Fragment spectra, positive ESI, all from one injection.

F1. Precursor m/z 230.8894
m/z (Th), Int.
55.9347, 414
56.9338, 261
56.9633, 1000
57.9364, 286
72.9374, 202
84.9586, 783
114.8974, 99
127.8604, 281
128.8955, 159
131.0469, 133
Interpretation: Reads as inorganic or metal-containing ion. RT 901 s.

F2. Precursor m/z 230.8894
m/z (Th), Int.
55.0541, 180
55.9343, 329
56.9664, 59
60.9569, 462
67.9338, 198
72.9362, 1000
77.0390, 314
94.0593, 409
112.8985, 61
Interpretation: Reads as inorganic or metal-containing ion. RT 901 s.

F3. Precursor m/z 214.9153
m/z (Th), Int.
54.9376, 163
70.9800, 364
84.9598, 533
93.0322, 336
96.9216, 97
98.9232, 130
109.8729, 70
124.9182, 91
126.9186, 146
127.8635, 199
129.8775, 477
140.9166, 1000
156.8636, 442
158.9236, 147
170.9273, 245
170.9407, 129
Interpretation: Reads as inorganic or metal-containing ion. RT 902 s.

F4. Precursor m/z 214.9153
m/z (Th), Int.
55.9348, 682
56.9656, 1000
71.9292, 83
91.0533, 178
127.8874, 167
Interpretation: Reads as inorganic or metal-containing ion. RT 903 s.

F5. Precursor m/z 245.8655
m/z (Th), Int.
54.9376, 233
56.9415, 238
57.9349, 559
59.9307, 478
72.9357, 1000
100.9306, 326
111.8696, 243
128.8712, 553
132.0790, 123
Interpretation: Reads as inorganic or metal-containing ion. RT 903 s.

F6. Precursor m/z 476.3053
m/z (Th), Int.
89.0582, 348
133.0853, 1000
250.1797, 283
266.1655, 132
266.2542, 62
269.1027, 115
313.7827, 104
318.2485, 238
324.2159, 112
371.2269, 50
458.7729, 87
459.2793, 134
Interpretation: Tentative composition C20H46NO11+. RT 904 s.

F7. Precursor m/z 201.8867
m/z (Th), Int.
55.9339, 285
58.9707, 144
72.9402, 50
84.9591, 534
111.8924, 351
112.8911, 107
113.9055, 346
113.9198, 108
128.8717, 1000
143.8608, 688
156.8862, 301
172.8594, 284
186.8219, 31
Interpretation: Reads as inorganic or metal-containing ion. RT 904 s.

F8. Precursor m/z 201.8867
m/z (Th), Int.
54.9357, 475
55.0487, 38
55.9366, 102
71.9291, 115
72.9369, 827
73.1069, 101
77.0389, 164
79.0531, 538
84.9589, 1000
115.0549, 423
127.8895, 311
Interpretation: Reads as inorganic or metal-containing ion. RT 904 s.

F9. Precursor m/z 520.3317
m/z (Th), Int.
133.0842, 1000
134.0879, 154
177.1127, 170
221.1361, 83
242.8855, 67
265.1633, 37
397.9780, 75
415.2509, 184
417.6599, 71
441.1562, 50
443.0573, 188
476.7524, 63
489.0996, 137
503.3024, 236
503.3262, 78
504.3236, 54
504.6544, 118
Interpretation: Tentative composition C22H50NO12+. Much of the strong signal is not assigned to this ion. RT 905 s.

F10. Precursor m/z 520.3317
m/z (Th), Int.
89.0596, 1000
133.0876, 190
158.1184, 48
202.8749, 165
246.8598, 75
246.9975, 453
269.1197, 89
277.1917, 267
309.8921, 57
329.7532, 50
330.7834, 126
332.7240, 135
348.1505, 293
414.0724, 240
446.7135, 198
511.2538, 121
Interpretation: Tentative composition C22H50NO12+. RT 905 s.

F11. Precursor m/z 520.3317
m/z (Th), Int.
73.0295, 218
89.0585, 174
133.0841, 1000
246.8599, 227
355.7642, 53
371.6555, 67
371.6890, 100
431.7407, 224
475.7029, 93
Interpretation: Tentative composition C22H50NO12+. A better scan would help confirm this. Much of the strong signal is not assigned to this ion. RT 906 s.

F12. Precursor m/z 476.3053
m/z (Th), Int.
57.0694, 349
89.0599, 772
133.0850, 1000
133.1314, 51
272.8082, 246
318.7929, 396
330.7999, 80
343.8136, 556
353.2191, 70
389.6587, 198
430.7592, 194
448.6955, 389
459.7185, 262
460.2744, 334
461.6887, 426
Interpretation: Tentative composition C20H46NO11+. Much of the strong signal is not assigned to this ion. RT 907 s.

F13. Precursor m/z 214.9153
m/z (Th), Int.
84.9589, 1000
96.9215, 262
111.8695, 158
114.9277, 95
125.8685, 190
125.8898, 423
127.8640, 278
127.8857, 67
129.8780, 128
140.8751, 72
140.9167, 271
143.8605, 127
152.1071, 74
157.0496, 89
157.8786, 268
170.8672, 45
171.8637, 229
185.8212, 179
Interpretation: Reads as inorganic or metal-containing ion. RT 907 s.

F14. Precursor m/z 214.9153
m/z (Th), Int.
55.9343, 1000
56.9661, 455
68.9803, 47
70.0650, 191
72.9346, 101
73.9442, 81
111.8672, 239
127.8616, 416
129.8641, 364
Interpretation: Reads as inorganic or metal-containing ion. RT 907 s.

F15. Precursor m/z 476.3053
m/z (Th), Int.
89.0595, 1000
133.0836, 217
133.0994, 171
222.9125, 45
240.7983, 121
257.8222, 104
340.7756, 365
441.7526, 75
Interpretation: Likely decaethylene glycol, OCCOCCOCCOCCOCCOCCOCCOCCOCCOCCO (C20H42O11, [M+NH4]+). RT 908 s.
Possible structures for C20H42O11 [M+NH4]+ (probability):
- decaethylene glycol, OCCOCCOCCOCCOCCOCCOCCOCCOCCOCCO (83%)
- other (17%)

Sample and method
Instrument: 6545 Q-TOF LC/MS
Method: Agilent 6545 Q-TOF LC/MS
Run type: blank
Study: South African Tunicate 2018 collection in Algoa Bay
